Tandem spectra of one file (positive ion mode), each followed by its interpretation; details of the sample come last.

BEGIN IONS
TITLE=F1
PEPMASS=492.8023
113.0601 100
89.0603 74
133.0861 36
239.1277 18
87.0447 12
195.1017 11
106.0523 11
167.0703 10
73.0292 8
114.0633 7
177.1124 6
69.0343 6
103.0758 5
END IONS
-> By mass alone: 113.0601 C6H9O2+, 103.0758 C5H11O2+, 89.0603 C4H9O2+, 87.0447 C4H7O2+, 73.0292 C3H5O2+, 69.0343 C4H5O+. Commonly read as 89.0603 (polyethylene glycol unit), though other structures fit. No confident formula. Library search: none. Retention time: 9.1 min.

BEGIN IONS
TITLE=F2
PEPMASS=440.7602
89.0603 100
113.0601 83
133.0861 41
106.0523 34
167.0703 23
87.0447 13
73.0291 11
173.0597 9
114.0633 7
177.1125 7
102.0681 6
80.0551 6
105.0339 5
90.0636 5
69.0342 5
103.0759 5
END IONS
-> By mass alone: 113.0601 C6H9O2+, 89.0603 C4H9O2+, 87.0447 C4H7O2+, 73.0291 C3H5O2+. Commonly read as 89.0603 (polyethylene glycol unit), though other structures fit. No confident formula. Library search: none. Retention time: 9.0 min.

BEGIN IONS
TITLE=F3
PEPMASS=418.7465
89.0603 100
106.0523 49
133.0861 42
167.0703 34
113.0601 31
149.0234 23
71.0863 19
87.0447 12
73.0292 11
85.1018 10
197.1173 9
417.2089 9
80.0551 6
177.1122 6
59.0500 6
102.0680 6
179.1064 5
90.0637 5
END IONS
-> By mass alone: 113.0601 C6H9O2+, 89.0603 C4H9O2+, 87.0447 C4H7O2+, 85.1018 C6H13+, 73.0292 C3H5O2+, 71.0863 C5H11+, 59.0500 C3H7O+. Commonly read as 89.0603 (polyethylene glycol unit), though other structures fit. No confident formula. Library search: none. Retention time: 9.1 min.

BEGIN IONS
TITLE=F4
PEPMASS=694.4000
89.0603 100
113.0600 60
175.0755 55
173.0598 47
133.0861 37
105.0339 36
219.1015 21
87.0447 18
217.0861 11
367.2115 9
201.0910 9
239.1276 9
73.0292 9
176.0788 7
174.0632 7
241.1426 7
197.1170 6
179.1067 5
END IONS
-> By mass alone: 113.0600 C6H9O2+, 89.0603 C4H9O2+, 87.0447 C4H7O2+, 73.0292 C3H5O2+. Commonly read as 89.0603 (polyethylene glycol unit), though other structures fit. No confident formula. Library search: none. Retention time: 9.1 min.

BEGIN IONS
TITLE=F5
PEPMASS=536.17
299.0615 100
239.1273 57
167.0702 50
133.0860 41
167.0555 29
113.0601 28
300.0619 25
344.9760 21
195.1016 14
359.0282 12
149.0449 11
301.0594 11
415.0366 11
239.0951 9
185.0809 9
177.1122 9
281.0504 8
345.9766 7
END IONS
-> Likely siloxane background ion. This scan alone may not settle the call. (p = 0.93). Retention time: 9.1 min.

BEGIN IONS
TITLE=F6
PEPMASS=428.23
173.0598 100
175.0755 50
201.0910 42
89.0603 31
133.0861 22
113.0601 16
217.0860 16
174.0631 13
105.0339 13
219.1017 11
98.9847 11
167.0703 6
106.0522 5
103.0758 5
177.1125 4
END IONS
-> By mass alone: 113.0601 C6H9O2+, 89.0603 C4H9O2+. Commonly read as 89.0603 (polyethylene glycol unit), though other structures fit. No confident formula. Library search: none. Retention time: 9.1 min.

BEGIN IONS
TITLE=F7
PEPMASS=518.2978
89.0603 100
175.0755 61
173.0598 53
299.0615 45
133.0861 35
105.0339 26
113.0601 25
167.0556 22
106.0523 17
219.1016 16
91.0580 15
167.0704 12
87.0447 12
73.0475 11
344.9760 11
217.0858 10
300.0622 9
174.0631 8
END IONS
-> By mass alone: 113.0601 C6H9O2+, 89.0603 C4H9O2+, 87.0447 C4H7O2+. Commonly read as 89.0603 (polyethylene glycol unit), though other structures fit. No confident formula. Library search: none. Retention time: 9.1 min.

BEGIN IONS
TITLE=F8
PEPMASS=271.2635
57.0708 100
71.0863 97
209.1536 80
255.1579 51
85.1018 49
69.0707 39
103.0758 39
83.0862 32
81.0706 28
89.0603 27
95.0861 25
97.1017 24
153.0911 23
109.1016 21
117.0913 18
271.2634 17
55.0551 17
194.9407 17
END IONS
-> By mass alone: 117.0913 C6H13O2+, 103.0758 C5H11O2+, 97.1017 C7H13+, 89.0603 C4H9O2+, 85.1018 C6H13+, 83.0862 C6H11+, 71.0863 C5H11+, 69.0707 C5H9+, 57.0708 C4H9+, 55.0551 C4H7+. Commonly read as 89.0603 (polyethylene glycol unit), though other structures fit. No confident formula. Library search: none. Retention time: 9.1 min.

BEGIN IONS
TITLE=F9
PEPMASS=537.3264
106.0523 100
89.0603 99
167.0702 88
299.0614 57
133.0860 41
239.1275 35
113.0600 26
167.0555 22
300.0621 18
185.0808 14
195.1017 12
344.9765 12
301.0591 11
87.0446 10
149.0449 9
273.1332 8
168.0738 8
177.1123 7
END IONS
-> By mass alone: 113.0600 C6H9O2+, 89.0603 C4H9O2+, 87.0446 C4H7O2+. Commonly read as 89.0603 (polyethylene glycol unit), though other structures fit. No confident formula. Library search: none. Retention time: 9.0 min.

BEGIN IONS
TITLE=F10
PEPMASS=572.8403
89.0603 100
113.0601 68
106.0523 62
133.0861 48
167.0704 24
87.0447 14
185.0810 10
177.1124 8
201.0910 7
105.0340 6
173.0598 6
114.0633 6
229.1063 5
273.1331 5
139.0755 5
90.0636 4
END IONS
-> By mass alone: 113.0601 C6H9O2+, 89.0603 C4H9O2+, 87.0447 C4H7O2+. Commonly read as 89.0603 (polyethylene glycol unit), though other structures fit. No confident formula. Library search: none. Retention time: 9.2 min.

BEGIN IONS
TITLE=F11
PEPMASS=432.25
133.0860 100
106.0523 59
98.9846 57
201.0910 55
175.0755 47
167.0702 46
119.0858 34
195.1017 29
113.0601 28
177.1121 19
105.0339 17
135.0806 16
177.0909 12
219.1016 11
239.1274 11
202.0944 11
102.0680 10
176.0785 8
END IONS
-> By mass alone: 119.0858 C9H11+, 113.0601 C6H9O2+. No confident formula. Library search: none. Retention time: 9.1 min.

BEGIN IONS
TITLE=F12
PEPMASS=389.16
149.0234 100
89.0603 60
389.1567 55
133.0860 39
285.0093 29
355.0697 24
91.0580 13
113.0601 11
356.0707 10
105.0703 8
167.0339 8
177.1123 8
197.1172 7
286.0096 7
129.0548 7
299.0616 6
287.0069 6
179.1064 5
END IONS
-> By mass alone: 113.0601 C6H9O2+, 105.0703 C8H9+, 89.0603 C4H9O2+. Commonly read as 89.0603 (polyethylene glycol unit), though other structures fit. No confident formula. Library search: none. Retention time: 9.1 min.

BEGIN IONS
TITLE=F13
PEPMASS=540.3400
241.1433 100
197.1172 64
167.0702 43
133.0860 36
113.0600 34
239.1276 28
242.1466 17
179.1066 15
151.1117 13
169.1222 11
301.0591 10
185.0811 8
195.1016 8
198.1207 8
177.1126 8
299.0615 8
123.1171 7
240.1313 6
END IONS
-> By mass alone: 123.1171 C9H15+, 113.0600 C6H9O2+. No confident formula. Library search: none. Retention time: 9.1 min.

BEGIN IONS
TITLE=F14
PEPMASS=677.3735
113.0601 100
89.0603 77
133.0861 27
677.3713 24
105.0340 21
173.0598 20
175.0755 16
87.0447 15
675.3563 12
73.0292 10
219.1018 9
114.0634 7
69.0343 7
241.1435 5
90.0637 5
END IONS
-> By mass alone: 113.0601 C6H9O2+, 89.0603 C4H9O2+, 87.0447 C4H7O2+, 73.0292 C3H5O2+, 69.0343 C4H5O+. Commonly read as 89.0603 (polyethylene glycol unit), though other structures fit. No confident formula. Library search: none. Retention time: 9.1 min.

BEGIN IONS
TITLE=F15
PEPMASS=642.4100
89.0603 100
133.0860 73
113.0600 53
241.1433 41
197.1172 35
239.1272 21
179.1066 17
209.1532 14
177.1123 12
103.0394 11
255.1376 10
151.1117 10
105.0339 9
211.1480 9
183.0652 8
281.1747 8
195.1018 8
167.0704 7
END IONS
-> By mass alone: 113.0600 C6H9O2+, 103.0394 C4H7O3+, 89.0603 C4H9O2+. Commonly read as 89.0603 (polyethylene glycol unit), though other structures fit. No confident formula. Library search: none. Retention time: 9.1 min.

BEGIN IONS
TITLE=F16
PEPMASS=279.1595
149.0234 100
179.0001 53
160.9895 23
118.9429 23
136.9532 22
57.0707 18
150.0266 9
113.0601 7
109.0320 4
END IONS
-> By mass alone: 113.0601 C6H9O2+, 57.0707 C4H9+. No confident formula. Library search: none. Retention time: 9.1 min.

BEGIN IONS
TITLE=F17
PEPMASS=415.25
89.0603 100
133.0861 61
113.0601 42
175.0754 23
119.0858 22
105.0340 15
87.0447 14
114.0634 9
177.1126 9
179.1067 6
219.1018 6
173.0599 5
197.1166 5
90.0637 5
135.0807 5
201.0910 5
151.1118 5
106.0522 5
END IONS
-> By mass alone: 119.0858 C9H11+, 113.0601 C6H9O2+, 89.0603 C4H9O2+, 87.0447 C4H7O2+. Commonly read as 89.0603 (polyethylene glycol unit), though other structures fit. No confident formula. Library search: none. Retention time: 9.1 min.

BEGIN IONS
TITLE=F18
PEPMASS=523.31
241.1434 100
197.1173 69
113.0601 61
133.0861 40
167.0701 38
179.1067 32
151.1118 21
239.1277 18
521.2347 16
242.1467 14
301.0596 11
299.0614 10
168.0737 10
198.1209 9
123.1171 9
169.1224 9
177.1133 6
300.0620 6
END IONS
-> By mass alone: 123.1171 C9H15+, 113.0601 C6H9O2+. No confident formula. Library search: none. Retention time: 9.0 min.

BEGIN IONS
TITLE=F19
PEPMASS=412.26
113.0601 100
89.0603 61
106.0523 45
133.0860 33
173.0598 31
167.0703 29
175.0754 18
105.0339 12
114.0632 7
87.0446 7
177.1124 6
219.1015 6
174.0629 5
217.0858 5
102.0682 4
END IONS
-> By mass alone: 113.0601 C6H9O2+, 89.0603 C4H9O2+, 87.0446 C4H7O2+. Commonly read as 89.0603 (polyethylene glycol unit), though other structures fit. No confident formula. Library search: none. Retention time: 9.0 min.

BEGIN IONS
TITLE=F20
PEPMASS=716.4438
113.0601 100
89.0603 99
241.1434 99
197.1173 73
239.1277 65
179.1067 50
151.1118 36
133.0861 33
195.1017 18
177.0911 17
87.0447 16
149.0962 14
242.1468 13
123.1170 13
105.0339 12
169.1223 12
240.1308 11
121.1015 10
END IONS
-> By mass alone: 123.1170 C9H15+, 121.1015 C9H13+, 113.0601 C6H9O2+, 89.0603 C4H9O2+, 87.0447 C4H7O2+. Commonly read as 89.0603 (polyethylene glycol unit), though other structures fit. No confident formula. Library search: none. Retention time: 9.1 min.

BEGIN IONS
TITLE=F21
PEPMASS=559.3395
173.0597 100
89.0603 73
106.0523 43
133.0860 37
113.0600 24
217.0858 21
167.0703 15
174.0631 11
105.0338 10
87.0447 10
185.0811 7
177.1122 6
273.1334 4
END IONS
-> By mass alone: 113.0600 C6H9O2+, 89.0603 C4H9O2+, 87.0447 C4H7O2+. Commonly read as 89.0603 (polyethylene glycol unit), though other structures fit. No confident formula. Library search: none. Retention time: 9.0 min.

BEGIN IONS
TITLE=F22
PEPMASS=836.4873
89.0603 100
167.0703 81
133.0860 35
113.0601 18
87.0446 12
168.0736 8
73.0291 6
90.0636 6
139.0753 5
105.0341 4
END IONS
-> By mass alone: 113.0601 C6H9O2+, 89.0603 C4H9O2+, 87.0446 C4H7O2+, 73.0291 C3H5O2+. Commonly read as 89.0603 (polyethylene glycol unit), though other structures fit. No confident formula. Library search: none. Retention time: 9.0 min.

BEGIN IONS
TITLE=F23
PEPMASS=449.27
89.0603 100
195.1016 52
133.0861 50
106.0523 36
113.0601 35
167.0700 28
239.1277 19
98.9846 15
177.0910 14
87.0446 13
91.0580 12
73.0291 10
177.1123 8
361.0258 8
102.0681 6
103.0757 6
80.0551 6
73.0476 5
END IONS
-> By mass alone: 113.0601 C6H9O2+, 103.0757 C5H11O2+, 89.0603 C4H9O2+, 87.0446 C4H7O2+, 73.0291 C3H5O2+. Commonly read as 89.0603 (polyethylene glycol unit), though other structures fit. No confident formula. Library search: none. Retention time: 9.1 min.

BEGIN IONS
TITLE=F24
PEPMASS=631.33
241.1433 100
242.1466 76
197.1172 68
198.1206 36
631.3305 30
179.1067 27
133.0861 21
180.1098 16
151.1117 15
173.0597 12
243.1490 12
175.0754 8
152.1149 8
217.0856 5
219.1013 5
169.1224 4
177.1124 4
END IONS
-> No confident formula. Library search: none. Retention time: 9.1 min.

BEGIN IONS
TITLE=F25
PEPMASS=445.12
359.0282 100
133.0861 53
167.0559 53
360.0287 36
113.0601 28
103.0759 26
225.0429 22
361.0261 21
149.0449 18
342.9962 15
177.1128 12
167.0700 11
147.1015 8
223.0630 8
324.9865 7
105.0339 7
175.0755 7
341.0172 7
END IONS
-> Likely siloxane background ion. (p = 0.95). Retention time: 9.1 min.

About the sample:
Source: Theonella swinhoei
Mass spectrometer: Q Exactive
Preparation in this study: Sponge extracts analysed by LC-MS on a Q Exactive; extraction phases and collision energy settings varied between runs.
Project: Theonella swinhoei (white chemotype)
